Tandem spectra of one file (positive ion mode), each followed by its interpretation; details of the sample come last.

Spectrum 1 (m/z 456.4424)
m/z 57.0708 [6%][C4H9+]  70.0660 [7%]  71.0864 [6%][C5H11+]  88.0765 [17%]  102.0920 [10%]  200.2014 [77%][C12H26NO+]  201.2049 [7%]  283.2637 [66%][C18H35O2+]  284.2672 [9%]  456.4423 [100%][precursor]
What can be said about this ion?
Ion formula probably C28H58NO3+. tR 7.9 min.

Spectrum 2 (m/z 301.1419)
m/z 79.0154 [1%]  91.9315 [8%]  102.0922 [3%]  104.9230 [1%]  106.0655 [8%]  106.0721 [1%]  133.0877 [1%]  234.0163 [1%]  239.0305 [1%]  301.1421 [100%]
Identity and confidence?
Low-mass fragments fit 106.0655 C7H8N+. tR 7.9 min.

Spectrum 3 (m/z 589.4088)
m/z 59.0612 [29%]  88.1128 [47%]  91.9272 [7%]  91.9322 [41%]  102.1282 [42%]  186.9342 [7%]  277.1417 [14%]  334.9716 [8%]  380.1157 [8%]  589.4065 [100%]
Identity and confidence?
Ion formula probably C33H58NaO7+. This ion alone may not settle the call. Much of the strong signal is not assigned to this ion. tR 7.9 min.

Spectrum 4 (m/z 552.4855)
m/z 57.0707 [14%][C4H9+]  59.0614 [51%]  69.0707 [7%][C5H9+]  71.0862 [14%][C5H11+]  88.1128 [10%]  89.0605 [100%]  91.9335 [35%]  133.0862 [38%]  535.4592 [45%][C30H63O7+ (NH3 lost)]  536.4615 [8%]
What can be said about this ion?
Tentatively CCCCCCCCCCCCCCCCCCOCCOCCOCCOCCOCCOCCO or a related isomer (C30H62O7, [M+NH4]+). Class: Organooxygen compounds. tR 7.9 min.
Chance of each structure for C30H62O7 [M+NH4]+: CCCCCCCCCCCCCCCCCCOCCOCCOCCOCCOCCOCCO 64% | something else 36%

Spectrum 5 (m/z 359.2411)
m/z 57.0707 [11%][C4H9+]  71.0862 [14%][C5H11+]  81.0706 [4%][C6H9+]  85.1018 [12%][C6H13+]  91.9322 [4%]  95.0862 [6%][C7H11+]  97.1018 [4%][C7H13+]  267.2702 [5%]  341.3065 [14%]  359.2416 [100%][precursor]
Which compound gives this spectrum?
Ion C17H36NaO6+, likely [M+Na]+ of C17H36O6; structure open. Class: Organooxygen compounds. This ion alone may not settle the call. tR 8.0 min.

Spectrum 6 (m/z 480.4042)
m/z 59.0614 [17%]  88.1128 [49%][C5H14N+]  89.0604 [5%]  89.1161 [16%]  91.9322 [12%]  98.0972 [4%][C6H12N+]  156.1387 [14%][C9H18NO+]  174.1494 [56%][C9H20NO2+]  196.1314 [4%][C9H19NNaO2+]  480.4040 [100%][precursor]
What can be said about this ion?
Ion formula probably C27H55NNaO4+. Class: Fatty Acyls. This ion alone may not settle the call. tR 8.0 min.

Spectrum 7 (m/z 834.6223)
m/z 86.0972 [19%][C5H12N+]  91.9311 [4%]  125.0002 [11%][C2H6O4P+]  184.0739 [100%][C5H15NO4P+]  185.0772 [3%]  784.5837 [4%]
Identity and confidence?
Tentatively the lipid PC 37:1;O2 (C45H88NO10P, [M+H]+). tR 8.0 min.

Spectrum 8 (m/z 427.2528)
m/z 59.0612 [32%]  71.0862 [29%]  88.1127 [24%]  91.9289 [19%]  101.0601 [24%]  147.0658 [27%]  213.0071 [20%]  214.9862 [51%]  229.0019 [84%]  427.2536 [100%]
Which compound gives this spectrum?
Low-mass fragments fit 88.1127 C5H14N+, 71.0862 C5H11+, 59.0612 C2H7N2+. tR 8.0 min.

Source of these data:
Species: Homo sapiens
Instrument: Q-Exactive
Preparation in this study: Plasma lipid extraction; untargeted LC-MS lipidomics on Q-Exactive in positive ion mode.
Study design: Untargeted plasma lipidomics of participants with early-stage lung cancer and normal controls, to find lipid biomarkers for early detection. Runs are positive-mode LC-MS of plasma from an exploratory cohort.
Method: positive mode LC-MS, Q-Exactive
Material: plasma
Clinical group: early-stage lung cancer
Project: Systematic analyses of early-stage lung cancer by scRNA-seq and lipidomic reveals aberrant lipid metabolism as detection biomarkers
